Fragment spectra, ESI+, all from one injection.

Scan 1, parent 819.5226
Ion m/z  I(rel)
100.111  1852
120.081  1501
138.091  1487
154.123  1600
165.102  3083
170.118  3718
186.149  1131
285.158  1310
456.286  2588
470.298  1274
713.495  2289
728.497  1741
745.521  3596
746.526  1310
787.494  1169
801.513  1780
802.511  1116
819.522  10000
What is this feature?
Precursor loses H2O to 801.513, CH4O to 787.494, C2H2O3 to 745.521. Fragments with one fitting formula: 120.081 C8H10N+, 100.111 C6H14N+. No formula scored well. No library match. Retention time: 172 s.

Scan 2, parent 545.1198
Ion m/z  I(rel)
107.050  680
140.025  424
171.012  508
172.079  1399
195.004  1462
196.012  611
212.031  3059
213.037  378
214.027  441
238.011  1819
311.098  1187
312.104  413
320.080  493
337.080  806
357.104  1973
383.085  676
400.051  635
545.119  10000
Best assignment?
Fragments with one fitting formula: 107.050 C7H7O+. No formula scored well. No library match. Retention time: 168 s.

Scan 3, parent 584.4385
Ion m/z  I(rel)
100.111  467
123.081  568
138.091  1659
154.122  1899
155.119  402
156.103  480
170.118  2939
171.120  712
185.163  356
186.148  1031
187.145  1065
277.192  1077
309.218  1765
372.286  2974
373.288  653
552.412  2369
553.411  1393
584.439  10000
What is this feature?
Tentative composition C30H58N5O6+. Estimated probability 0.58. Retention time: 166 s.
Fragment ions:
  100.111 = C6H14N+
  123.081 = C8H11O+
  138.091 = C8H12NO+
  154.122 = C9H16NO+
  170.118 = C9H16NO2+
  186.148 = C10H20NO2+
  187.145 = C9H19N2O2+
  277.192 = C16H25N2O2+
  309.218 = C17H29N2O3+
  372.286 = C19H38N3O4+
  552.412 = C29H54N5O5+ loss of CH4O
  584.439 = C30H58N5O6+ (precursor)

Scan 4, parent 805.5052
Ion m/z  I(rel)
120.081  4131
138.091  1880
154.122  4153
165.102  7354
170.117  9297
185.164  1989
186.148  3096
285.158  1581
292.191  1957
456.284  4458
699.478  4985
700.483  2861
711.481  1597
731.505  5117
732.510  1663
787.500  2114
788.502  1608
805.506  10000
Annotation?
Precursor loses C2H2O3 to 731.505. Fragments with one fitting formula: 120.081 C8H10N+. No formula scored well. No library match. Retention time: 171 s.

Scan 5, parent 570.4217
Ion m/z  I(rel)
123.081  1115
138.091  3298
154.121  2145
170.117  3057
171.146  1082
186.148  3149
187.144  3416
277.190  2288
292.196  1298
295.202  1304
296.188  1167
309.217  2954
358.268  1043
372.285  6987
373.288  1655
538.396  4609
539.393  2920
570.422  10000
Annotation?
Tentative composition C29H56N5O6+. Estimated probability 0.57. Retention time: 165 s.
Fragment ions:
  123.081 = C8H11O+
  138.091 = C8H12NO+
  170.117 = C9H16NO2+
  186.148 = C10H20NO2+
  187.144 = C9H19N2O2+
  277.190 = C16H25N2O2+
  295.202 = C16H27N2O3+
  309.217 = C17H29N2O3+
  358.268 = C18H36N3O4+
  372.285 = C19H38N3O4+
  538.396 = C28H52N5O5+ loss of CH4O
  570.422 = C29H56N5O6+ (precursor)

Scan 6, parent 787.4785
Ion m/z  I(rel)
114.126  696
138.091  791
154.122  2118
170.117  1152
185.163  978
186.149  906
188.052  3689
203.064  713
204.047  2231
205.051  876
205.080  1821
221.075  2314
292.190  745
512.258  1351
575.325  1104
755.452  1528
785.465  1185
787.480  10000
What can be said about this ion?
Precursor loses CH4O to 755.452. No formula scored well. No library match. Retention time: 175 s.

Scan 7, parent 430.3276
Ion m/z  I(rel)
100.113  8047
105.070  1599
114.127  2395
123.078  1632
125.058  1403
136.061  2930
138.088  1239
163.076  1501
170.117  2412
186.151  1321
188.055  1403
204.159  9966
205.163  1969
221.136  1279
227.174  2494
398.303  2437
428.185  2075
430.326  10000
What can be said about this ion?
Fragments with one fitting formula: 114.127 C7H16N+, 105.070 C8H9+, 100.113 C6H14N+. Tentative formulas, best first: C22H44N3O5+, score 0.27. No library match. Retention time: 168 s.

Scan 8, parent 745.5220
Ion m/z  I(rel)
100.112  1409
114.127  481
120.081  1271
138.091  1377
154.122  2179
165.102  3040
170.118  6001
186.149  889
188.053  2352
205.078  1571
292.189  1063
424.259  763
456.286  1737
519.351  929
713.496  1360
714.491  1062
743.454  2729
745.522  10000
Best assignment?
Tentatively CCC(C)C(C(CC(=O)N1CCCC1C(OC)C(C)C(=O)NC(Cc1ccccc1)C(N)=O)OC)N(C)C(=O)C(NC(=O)C(C(C)C)N(C)C)C(C)C or a related isomer (C40H68N6O7, [M+H]+). Estimated probability 0.52. Retention time: 174 s.
Possible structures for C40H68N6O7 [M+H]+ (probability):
  CCC(C)C(C(CC(=O)N1CCCC1C(OC)C(C)C(=O)NC(Cc1ccccc1)C(N)=O)OC)N(C)C(=O)C(NC(=O)C(C(C)C)N(C)C)C(C)C (0.16)
  not listed (0.84)
Fragment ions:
  100.112 = C6H14N+
  114.127 = C7H16N+
  120.081 = C8H10N+
  138.091 = C8H12NO+
  154.122 = C9H16NO+
  165.102 = C9H13N2O+
  170.118 = C9H16NO2+
  186.149 = C10H20NO2+
  188.053 = C5H8N4O4+•
  424.259 = C25H34N3O3+
  456.286 = C26H38N3O4+
  713.496 = C39H65N6O6+ loss of CH4O
  745.522 = C40H69N6O7+ (precursor)

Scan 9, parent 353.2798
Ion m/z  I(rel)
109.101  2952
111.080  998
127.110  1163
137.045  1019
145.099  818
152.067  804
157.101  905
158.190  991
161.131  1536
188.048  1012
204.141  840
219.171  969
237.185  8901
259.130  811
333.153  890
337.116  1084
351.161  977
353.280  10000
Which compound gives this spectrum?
Fragments with one fitting formula: 158.190 C10H24N+, 109.101 C8H13+. Tentative formulas, best first: C20H37N2O3+, score 0.31. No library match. Retention time: 168 s.

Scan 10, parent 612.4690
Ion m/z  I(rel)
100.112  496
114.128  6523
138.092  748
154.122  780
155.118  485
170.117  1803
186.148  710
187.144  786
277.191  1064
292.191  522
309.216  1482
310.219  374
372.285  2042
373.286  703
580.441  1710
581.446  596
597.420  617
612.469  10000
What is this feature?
Precursor loses CH4O to 580.441. Fragments with one fitting formula: 138.092 C8H12NO+, 114.128 C7H16N+, 100.112 C6H14N+. No formula scored well. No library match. Retention time: 169 s.

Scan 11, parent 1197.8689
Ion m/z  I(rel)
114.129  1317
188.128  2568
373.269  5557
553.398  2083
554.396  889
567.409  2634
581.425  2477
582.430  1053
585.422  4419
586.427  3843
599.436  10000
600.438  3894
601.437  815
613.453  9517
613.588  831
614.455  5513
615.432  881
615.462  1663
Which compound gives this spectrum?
Tentative composition C62H117N8O14+. Another ion of the same compound would help confirm this. Much of the strong signal is not assigned to this ion. Retention time: 174 s.

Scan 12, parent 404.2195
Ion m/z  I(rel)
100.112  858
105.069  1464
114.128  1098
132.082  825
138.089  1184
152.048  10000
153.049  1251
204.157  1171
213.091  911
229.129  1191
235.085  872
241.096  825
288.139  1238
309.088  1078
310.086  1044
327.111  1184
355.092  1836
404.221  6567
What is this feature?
Fragments with one fitting formula: 114.128 C7H16N+, 100.112 C6H14N+. No formula scored well. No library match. Retention time: 166 s.

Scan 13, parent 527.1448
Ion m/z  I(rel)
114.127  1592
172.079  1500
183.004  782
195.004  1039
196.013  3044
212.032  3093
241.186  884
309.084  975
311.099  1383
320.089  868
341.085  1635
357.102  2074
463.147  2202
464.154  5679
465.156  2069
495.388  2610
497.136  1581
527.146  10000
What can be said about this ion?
Fragments with one fitting formula: 114.127 C7H16N+. No formula scored well. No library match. Retention time: 171 s.

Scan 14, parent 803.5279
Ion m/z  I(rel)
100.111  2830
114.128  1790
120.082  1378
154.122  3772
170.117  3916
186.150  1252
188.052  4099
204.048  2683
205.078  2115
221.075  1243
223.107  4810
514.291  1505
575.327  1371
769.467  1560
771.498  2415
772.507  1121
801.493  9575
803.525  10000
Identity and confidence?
Precursor loses CH4O to 771.498. Fragments with one fitting formula: 114.128 C7H16N+, 100.111 C6H14N+. No formula scored well. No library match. Retention time: 174 s.

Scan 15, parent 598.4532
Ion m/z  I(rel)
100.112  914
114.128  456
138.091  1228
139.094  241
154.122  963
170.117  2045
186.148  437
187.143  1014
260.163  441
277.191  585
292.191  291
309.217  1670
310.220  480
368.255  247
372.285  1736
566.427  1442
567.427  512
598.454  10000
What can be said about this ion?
Precursor loses CH4O to 566.427. Fragments with one fitting formula: 114.128 C7H16N+, 100.112 C6H14N+. No formula scored well. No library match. Retention time: 167 s.

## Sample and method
Source: Cyanobacteria
Acquired on: maXis
Project: Cyanobacteria Plate 32 33 34
Tags: cyanobacterial extracts
